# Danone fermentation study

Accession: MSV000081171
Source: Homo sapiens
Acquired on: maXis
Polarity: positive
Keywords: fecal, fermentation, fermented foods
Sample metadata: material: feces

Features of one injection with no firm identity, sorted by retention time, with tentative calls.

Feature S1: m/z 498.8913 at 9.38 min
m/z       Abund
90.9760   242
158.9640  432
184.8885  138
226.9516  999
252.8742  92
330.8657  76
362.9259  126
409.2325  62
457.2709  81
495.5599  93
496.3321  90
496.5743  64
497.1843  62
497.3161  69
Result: Likely inorganic or metal-containing ion. Confidence 0.65.

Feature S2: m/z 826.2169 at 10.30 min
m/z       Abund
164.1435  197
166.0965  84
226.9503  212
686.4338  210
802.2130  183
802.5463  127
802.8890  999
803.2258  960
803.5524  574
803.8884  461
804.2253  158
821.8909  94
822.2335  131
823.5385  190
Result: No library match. No confident formula. Low-mass fragments fit 166.0965 C8H12N3O+, 164.1435 C11H18N+.

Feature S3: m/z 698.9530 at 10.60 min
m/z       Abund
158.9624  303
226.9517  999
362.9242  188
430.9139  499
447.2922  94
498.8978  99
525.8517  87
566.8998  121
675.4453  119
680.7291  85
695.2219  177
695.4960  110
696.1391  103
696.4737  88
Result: Likely inorganic or metal-containing ion. Confidence 0.65.
